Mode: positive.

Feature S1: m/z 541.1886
• [271.120,28] C13H19O6+
• [273.093,26]
• [281.130,33]
• [283.146,58]
• [293.093,38]
• [297.165,25]
• [337.104,70] C20H17O5+
• [347.140,53]
• [539.172,51]
• [541.192,100] C23H34NaO13+ precursor
C23H34NaO13+; most likely C23H34O13 as [M+Na]+. No structure assigned. Another ion of the same compound would help confirm this. tR 157 s.

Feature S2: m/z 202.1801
• [143.107,38] C8H15O2+ (loss of C3H9N)
• [144.110,3]
• [167.110,2]
• [202.180,100] C11H24NO2+ precursor
Ion formula C11H24NO2+; adduct and structure open. This scan alone may not settle the call. tR 162 s.
Ranked candidates for C11H24NO2 [M]+: Hexanoylcholine, CCCCCC(=O)OCC[N+](C)(C)C, p=0.08; 2-(2,3-dimethylbutanoyloxy)ethyl-trimethylazanium, CC(C)C(C)C(=O)OCC[N+](C)(C)C, p=0.03; other, p=0.89

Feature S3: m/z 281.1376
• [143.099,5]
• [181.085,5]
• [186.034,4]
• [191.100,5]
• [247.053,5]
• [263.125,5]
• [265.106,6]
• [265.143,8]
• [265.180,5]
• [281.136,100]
Tentative composition C15H21O5+. tR 153 s.

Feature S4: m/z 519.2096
• [195.103,12] C11H15O3+
• [213.115,28]
• [214.114,19]
• [271.114,100] C20H15O+
• [272.125,23]
• [279.126,15]
• [281.138,31] C15H21O5+
• [289.125,14]
• [307.121,13] C16H19O6+
• [337.108,29]
C23H35O13+; most likely C23H34O13 as [M+H]+. No structure assigned. This scan alone may not settle the call. tR 157 s.
Ranked candidates for C23H34O13 [M+H]+: COc1cc(CCCO)cc(OC)c1OC1OC(COC(=O)CC(C)(O)CC(=O)O)C(O)C(O)C1O (in silico), p=0.13; other, p=0.87

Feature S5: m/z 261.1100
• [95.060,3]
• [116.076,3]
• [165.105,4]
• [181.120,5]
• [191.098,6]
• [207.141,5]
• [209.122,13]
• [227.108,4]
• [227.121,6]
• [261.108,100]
Tentative composition C13H18NaO4+. Another ion of the same compound would help confirm this. tR 151 s.

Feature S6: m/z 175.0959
• [95.086,23] C7H11+ (loss of CH4O4)
• [97.097,16]
• [111.070,20]
• [113.099,11]
• [131.115,12]
• [133.102,12]
• [139.076,21] C8H11O2+ (loss of 2 H2O)
• [157.088,30] C8H13O3+ (loss of H2O)
• [158.093,12]
• [175.097,100] C8H15O4+ precursor
Tentative composition C8H15O4+. tR 161 s.
Ranked candidates for C8H14O4 [M+H]+: 4-(1-hydroxyethyl)-5-propyl-1,3-dioxolan-2-one, CCCC1OC(=O)OC1C(C)O, p=0.09; 4-(5-hydroxypentyl)-1,3-dioxolan-2-one, O=C1OCC(CCCCCO)O1, p=0.06; other, p=0.85

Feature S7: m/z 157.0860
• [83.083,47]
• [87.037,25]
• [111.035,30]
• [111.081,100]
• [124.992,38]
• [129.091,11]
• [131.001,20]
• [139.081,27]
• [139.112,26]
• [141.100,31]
C8H13O3+; most likely C8H12O3 as [M+H]+. No structure assigned. tR 161 s.

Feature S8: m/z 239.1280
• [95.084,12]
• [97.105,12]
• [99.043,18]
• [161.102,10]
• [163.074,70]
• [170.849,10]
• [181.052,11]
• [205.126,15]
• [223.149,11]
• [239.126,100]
Tentative composition C13H19O4+. This scan alone may not settle the call. tR 151 s.

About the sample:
Organism: Homo sapiens
Mass spectrometer: maXis
Method: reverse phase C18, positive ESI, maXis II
Treatment: decomposition of donor body outdoors
Material: skin swab
Clinical group: deceased
Extract: 80% methanol
Title: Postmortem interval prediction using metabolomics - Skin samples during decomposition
